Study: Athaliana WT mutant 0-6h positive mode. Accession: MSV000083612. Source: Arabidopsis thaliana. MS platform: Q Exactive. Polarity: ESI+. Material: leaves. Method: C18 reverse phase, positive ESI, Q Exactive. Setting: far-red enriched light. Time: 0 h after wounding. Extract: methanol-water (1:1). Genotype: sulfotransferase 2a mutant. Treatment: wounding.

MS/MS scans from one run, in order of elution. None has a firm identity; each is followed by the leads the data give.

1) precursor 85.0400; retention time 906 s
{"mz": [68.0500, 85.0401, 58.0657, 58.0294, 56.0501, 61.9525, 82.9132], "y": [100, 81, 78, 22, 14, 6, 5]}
Mass differences fit HCN to 58.0294. Small ions: 58.0294 C2H4NO+.

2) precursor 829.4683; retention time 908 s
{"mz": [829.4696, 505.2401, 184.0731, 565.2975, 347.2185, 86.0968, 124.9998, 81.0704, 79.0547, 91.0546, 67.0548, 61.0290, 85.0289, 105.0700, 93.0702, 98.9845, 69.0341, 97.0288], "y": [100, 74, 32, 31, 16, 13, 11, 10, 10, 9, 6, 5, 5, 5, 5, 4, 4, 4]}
Small ions: 105.0700 C8H9+, 97.0288 C5H5O2+, 93.0702 C7H9+, 91.0546 C7H7+, 86.0968 C5H12N+, 85.0289 C4H5O2+, 81.0704 C6H9+, 79.0547 C6H7+, 69.0341 C4H5O+, 67.0548 C5H7+, 61.0290 C2H5O2+.

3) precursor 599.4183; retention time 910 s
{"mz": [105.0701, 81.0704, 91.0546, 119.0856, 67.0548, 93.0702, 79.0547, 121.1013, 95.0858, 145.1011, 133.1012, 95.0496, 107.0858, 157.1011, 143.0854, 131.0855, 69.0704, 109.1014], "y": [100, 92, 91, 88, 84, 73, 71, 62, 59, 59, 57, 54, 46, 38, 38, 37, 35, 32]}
Small ions: 157.1011 C12H13+, 145.1011 C11H13+, 143.0854 C11H11+, 133.1012 C10H13+, 131.0855 C10H11+, 121.1013 C9H13+, 119.0856 C9H11+, 109.1014 C8H13+, 107.0858 C8H11+, 105.0701 C8H9+, 95.0858 C7H11+, 95.0496 C6H7O+, 93.0702 C7H9+, 91.0546 C7H7+, 81.0704 C6H9+, 79.0547 C6H7+, 69.0704 C5H9+, 67.0548 C5H7+. Candidate ion formulas, none certain: C39H55N2O3+ (score 0.24, explains 100%).

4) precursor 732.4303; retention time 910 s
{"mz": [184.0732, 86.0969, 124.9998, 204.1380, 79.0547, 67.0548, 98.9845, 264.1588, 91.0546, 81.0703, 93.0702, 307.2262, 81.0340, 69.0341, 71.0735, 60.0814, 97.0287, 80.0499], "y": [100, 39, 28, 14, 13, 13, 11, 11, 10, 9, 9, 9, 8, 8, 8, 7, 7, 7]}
Small ions: 97.0287 C5H5O2+, 93.0702 C7H9+, 91.0546 C7H7+, 86.0969 C5H12N+, 81.0703 C6H9+, 81.0340 C5H5O+, 80.0499 C5H6N+, 79.0547 C6H7+, 69.0341 C4H5O+, 67.0548 C5H7+, 60.0814 C3H10N+.

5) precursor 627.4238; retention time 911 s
{"mz": [81.0704, 91.0546, 71.0497, 79.0547, 67.0548, 275.2000, 105.0701, 93.0702, 131.0855, 95.0859, 95.0495, 55.0548, 119.0856, 107.0858, 117.0700, 145.1010, 69.0704, 109.0649], "y": [100, 78, 73, 70, 60, 51, 48, 41, 29, 28, 28, 25, 25, 22, 21, 20, 18, 18], "ann": ["C6H9+", "C7H7+", "C4H7O+", "C6H7+", "C5H7+", "", "C8H9+", "C7H9+", "C10H11+", "C7H11+", "C6H7O+", "C4H7+", "C9H11+", "C8H11+", "C9H9+", "C11H13+", "C5H9+", "C7H9O+"]}
Ion formula probably C38H59O7+. This ion alone may not settle the call.

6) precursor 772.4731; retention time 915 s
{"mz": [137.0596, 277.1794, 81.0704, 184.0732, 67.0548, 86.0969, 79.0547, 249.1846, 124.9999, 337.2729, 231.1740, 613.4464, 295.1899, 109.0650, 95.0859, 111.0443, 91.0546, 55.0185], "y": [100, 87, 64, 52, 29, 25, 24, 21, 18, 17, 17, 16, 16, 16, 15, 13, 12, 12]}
Small ions: 111.0443 C6H7O2+, 109.0650 C7H9O+, 95.0859 C7H11+, 91.0546 C7H7+, 86.0969 C5H12N+, 81.0704 C6H9+, 79.0547 C6H7+, 67.0548 C5H7+, 55.0185 C3H3O+.

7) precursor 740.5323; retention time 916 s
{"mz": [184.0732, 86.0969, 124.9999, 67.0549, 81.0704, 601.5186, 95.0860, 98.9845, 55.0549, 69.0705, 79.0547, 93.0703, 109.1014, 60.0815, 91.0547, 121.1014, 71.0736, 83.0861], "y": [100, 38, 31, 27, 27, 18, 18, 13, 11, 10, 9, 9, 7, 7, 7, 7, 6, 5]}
Small ions: 121.1014 C9H13+, 109.1014 C8H13+, 95.0860 C7H11+, 93.0703 C7H9+, 91.0547 C7H7+, 86.0969 C5H12N+, 83.0861 C6H11+, 81.0704 C6H9+, 79.0547 C6H7+, 69.0705 C5H9+, 67.0549 C5H7+, 60.0815 C3H10N+, 55.0549 C4H7+. Candidate ion formulas, none certain: C38H80NO8P2+ (score 0.22, explains 100%).

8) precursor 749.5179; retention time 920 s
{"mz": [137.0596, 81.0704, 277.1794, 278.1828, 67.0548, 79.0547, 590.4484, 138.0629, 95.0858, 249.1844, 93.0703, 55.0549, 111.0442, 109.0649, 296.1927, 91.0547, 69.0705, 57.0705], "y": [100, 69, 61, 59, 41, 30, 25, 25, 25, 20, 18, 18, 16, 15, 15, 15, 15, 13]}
Small ions: 111.0442 C6H7O2+, 109.0649 C7H9O+, 95.0858 C7H11+, 93.0703 C7H9+, 91.0547 C7H7+, 81.0704 C6H9+, 79.0547 C6H7+, 69.0705 C5H9+, 67.0548 C5H7+, 57.0705 C4H9+, 55.0549 C4H7+.

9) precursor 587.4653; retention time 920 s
{"mz": [81.0704, 67.0548, 79.0547, 93.0703, 91.0546, 95.0859, 105.0701, 119.0856, 107.0858, 55.0548, 69.0704, 131.0855, 133.1011, 121.1013, 587.4662, 109.1014, 145.1010, 147.1167], "y": [100, 100, 72, 64, 64, 62, 49, 40, 35, 33, 32, 29, 27, 27, 23, 22, 20, 19], "ann": ["C6H9+", "C5H7+", "C6H7+", "C7H9+", "C7H7+", "C7H11+", "C8H9+", "C9H11+", "C8H11+", "C4H7+", "C5H9+", "C10H11+", "C10H13+", "C9H13+", "C37H63O5+ precursor", "C8H13+", "C11H13+", "C11H15+"]}
Ion formula probably C37H63O5+.

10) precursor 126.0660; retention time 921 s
{"mz": [68.0501, 59.0610, 85.0765, 109.0763, 126.0661, 82.0656, 84.0813, 58.0658, 86.0843, 56.0501, 70.0657, 83.0608, 84.0561, 81.0453, 83.0861, 55.0549, 85.0401, 99.0556], "y": [100, 68, 33, 31, 19, 18, 15, 15, 14, 14, 13, 12, 11, 10, 7, 7, 6, 5], "ann": ["C4H6N+", "C2H7N2+", "", "", "C5H8N3O+ precursor", "", "", "C3H8N+", "", "C3H6N+", "C4H8N+", "C4H7N2+", "C3H6N3+", "C4H5N2+", "", "C4H7+", "C3H5N2O+", "C4H7N2O+"]}
C5H8N3O+; most likely C5H7N3O as [M+H]+. No structure assigned.

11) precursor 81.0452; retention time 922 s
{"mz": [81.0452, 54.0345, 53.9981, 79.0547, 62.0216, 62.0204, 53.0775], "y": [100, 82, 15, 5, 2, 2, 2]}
Mass differences fit HCN to 54.0345. Small ions: 54.0345 C3H4N+.

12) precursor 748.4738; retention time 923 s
{"mz": [137.0596, 277.1794, 81.0704, 249.1845, 231.1741, 295.1900, 313.2731, 589.4454, 109.0651, 55.0185, 95.0859, 67.0548, 57.0705, 111.0442, 79.0547, 203.1793, 351.2160, 55.0549], "y": [100, 97, 49, 21, 17, 17, 16, 16, 15, 13, 13, 12, 12, 10, 9, 8, 8, 7], "ann": ["C8H9O2+", "C17H25O3+", "C6H9+", "C16H25O2+", "C16H23O+", "C17H27O4+", "", "C36H61O6+", "C7H9O+", "C3H3O+", "C7H11+", "C5H7+", "C4H9+", "C6H7O2+", "C6H7+", "C15H23+", "", "C4H7+"]}
Ion formula probably C38H71NO11P+.

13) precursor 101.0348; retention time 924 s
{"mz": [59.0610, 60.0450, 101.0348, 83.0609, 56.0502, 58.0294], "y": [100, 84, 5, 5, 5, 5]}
Ion formula probably C3H5N2O2+. Much of the strong signal is not assigned to this ion.

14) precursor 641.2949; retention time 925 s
{"mz": [81.0704, 79.0547, 275.2000, 67.0548, 91.0546, 105.0701, 109.0650, 119.0856, 95.0859, 93.0702, 591.2595, 55.0548, 95.0495, 133.1011, 117.0700, 147.1166, 131.0854, 107.0857], "y": [100, 56, 50, 39, 37, 32, 27, 25, 23, 22, 20, 17, 16, 14, 14, 13, 13, 13], "ann": ["C6H9+", "C6H7+", "C16H25N3O+•", "C5H7+", "C7H7+", "C8H9+", "C7H9O+", "C9H11+", "C7H11+", "C7H9+", "C35H35N4O5+", "C4H7+", "C6H7O+", "C10H13+", "C9H9+", "C11H15+", "C10H11+", "C8H11+"]}
C36H41N4O7+; most likely C36H40N4O7 as [M+H]+. No structure assigned. Likely class: Tetrapyrroles and derivatives. A better scan would help confirm this.

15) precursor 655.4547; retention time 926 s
{"mz": [81.0704, 79.0547, 67.0548, 91.0546, 109.0650, 105.0702, 93.0702, 275.2001, 95.0858, 119.0856, 133.1012, 95.0495, 147.1166, 107.0858, 55.0548, 71.0497, 121.1013, 131.0855], "y": [100, 56, 34, 32, 29, 23, 21, 20, 15, 15, 13, 11, 11, 11, 10, 10, 9, 9], "ann": ["C6H9+", "C6H7+", "C5H7+", "C7H7+", "C7H9O+", "C8H9+", "C7H9+", "", "C7H11+", "C9H11+", "C10H13+", "C6H7O+", "C11H15+", "C8H11+", "C4H7+", "C4H7O+", "C9H13+", "C10H11+"]}
Ion formula probably C40H63O7+. This ion alone may not settle the call.

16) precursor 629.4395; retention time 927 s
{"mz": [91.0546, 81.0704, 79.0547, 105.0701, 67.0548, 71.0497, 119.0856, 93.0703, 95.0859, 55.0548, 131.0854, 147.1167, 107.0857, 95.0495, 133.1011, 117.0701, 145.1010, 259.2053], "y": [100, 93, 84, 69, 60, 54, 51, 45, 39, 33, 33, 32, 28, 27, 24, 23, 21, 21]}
Candidate ion formulas, none certain: C38H61O7+ (score 0.83, explains 100%). The first would be C38H60O7 as [M+H]+. Assuming C38H61O7+: fragments: 259.2053 C18H27O+, 147.1167 C11H15+, 145.1010 C11H13+, 133.1011 C10H13+, 131.0854 C10H11+, 119.0856 C9H11+, 117.0701 C9H9+, 107.0857 C8H11+, 105.0701 C8H9+, 95.0859 C7H11+, 95.0495 C6H7O+, 93.0703 C7H9+, 91.0546 C7H7+, 81.0704 C6H9+, 79.0547 C6H7+, 71.0497 C4H7O+, 67.0548 C5H7+, 55.0548 C4H7+.

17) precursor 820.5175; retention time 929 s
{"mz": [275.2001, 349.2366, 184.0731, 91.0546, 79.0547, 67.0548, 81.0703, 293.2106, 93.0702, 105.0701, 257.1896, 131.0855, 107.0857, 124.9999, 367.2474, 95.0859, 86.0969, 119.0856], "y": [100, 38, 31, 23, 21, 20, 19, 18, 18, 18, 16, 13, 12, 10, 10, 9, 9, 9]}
Small ions: 131.0855 C10H11+, 119.0856 C9H11+, 107.0857 C8H11+, 105.0701 C8H9+, 95.0859 C7H11+, 93.0702 C7H9+, 91.0546 C7H7+, 86.0969 C5H12N+, 81.0703 C6H9+, 79.0547 C6H7+, 67.0548 C5H7+.

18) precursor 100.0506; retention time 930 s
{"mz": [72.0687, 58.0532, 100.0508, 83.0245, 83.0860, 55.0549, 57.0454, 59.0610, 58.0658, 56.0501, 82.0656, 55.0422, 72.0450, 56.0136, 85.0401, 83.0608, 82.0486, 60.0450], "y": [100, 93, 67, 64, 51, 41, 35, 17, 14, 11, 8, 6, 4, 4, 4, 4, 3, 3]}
Mass differences fit NH3 to 83.0245, HNCO to 57.0454. Small ions: 83.0245 C3H3N2O+, 57.0454 C2H5N2+, 56.0501 C3H6N+, 55.0549 C4H7+.

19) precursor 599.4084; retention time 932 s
{"mz": [67.0548, 81.0704, 79.0547, 91.0546, 105.0701, 93.0703, 95.0859, 55.0548, 119.0856, 107.0858, 121.1013, 69.0704, 83.0860, 95.0495, 131.0855, 133.1011, 145.1011, 109.1014], "y": [100, 87, 61, 60, 59, 56, 52, 43, 42, 38, 31, 29, 27, 26, 23, 23, 22, 20], "ann": ["C5H7+", "C6H9+", "C6H7+", "C7H7+", "C8H9+", "C7H9+", "C7H11+", "C4H7+", "C9H11+", "C8H11+", "C9H13+", "C5H9+", "C6H11+", "C6H7O+", "C10H11+", "C10H13+", "C11H13+", "C8H13+"]}
Ion formula probably C40H55O4+.

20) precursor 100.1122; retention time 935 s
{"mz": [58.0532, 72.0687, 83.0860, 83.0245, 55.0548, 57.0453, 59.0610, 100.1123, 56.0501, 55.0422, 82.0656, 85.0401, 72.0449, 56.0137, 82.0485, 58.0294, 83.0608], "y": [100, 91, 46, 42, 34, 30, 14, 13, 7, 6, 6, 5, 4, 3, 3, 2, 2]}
Ion formula probably C6H14N+. A better scan would help confirm this. Much of the strong signal is not assigned to this ion.

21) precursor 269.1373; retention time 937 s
{"mz": [79.0547, 69.0705, 143.0701, 57.0341, 93.0703, 67.0548, 91.0546, 131.0855, 81.0704, 95.0495, 121.1013, 97.0651, 81.0340, 149.0959, 269.1381, 107.0494, 55.0549, 105.0701], "y": [100, 91, 53, 52, 50, 49, 47, 36, 36, 27, 26, 25, 22, 21, 20, 17, 17, 16], "ann": ["C6H7+", "C5H9+", "C7H11O3+", "C3H5O+", "C7H9+", "C5H7+", "C7H7+", "C10H11+", "C6H9+", "C6H7O+", "C9H13+", "C6H9O+", "C5H5O+", "C10H13O+", "C14H21O5+ precursor", "C7H7O+", "C4H7+", "C8H9+"]}
C14H21O5+; most likely C14H20O5 as [M+H]+. No structure assigned.

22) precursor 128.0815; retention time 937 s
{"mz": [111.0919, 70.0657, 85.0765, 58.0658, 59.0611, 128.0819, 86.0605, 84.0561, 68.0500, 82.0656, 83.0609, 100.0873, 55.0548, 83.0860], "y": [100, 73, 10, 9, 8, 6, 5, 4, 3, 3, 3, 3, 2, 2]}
Ion formula probably C5H10N3O+. Much of the strong signal is not assigned to this ion.

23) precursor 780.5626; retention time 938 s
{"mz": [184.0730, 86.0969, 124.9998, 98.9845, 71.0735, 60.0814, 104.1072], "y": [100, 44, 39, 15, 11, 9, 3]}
Small ions: 86.0969 C5H12N+, 60.0814 C3H10N+.

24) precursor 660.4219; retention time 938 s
{"mz": [81.0704, 67.0548, 95.0859, 519.4040, 79.0547, 55.0549, 69.0704, 93.0703, 91.0547, 147.1167, 85.0653, 208.1693, 105.0701, 123.1170, 165.1272, 226.1799, 109.1013, 107.0857], "y": [100, 93, 67, 63, 31, 23, 18, 17, 15, 14, 14, 13, 13, 12, 11, 10, 8, 8], "ann": ["C6H9+", "C5H7+", "C7H11+", "C32H55O5+", "C6H7+", "C4H7+", "C5H9+", "C7H9+", "C7H7+", "C11H15+", "C5H9O+", "C13H22NO+", "C8H9+", "C9H15+", "C11H17O+", "C13H24NO2+", "C8H13+", "C8H11+"]}
Ion formula probably C34H63NO9P+.

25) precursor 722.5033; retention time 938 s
{"mz": [89.0601, 133.0858, 71.0861, 291.2313, 247.2053, 57.0705, 91.0546, 87.0445, 121.0649, 85.1016, 165.0909, 119.0857, 177.1117, 105.0703, 107.0495, 147.0801, 95.0495, 149.0961], "y": [100, 52, 44, 34, 33, 28, 21, 20, 20, 17, 12, 10, 9, 9, 9, 8, 7, 7], "ann": ["C4H9O2+", "C6H13O3+", "C5H11+", "", "C17H27O+", "C4H9+", "C7H7+", "C4H7O2+", "C8H9O+", "C6H13+", "C10H13O2+", "C9H11+", "C8H17O4+", "C8H9+", "C7H7O+", "C10H11O+", "C6H7O+", "C10H13O+"]}
Tentatively CCCCCCCCCc1ccc(OCCOCCOCCOCCOCCOCCOCCOCCOCCOCCOCCO)cc1 or a related isomer (C37H68O12, [M+NH4]+). Likely class: Phenol ethers.
Possible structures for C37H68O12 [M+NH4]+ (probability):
- CCCCCCCCCc1ccc(OCCOCCOCCOCCOCCOCCOCCOCCOCCOCCOCCO)cc1, p=0.29
- CCCCCCC(C)(C)c1ccc(OCCOCCOCCOCCOCCOCCOCCOCCOCCOCCOCCO)cc1, p=0.11
- CCC(C)CCC(CC)c1ccc(OCCOCCOCCOCCOCCOCCOCCOCCOCCOCCOCCO)cc1, p=0.06
- none of these, p=0.54
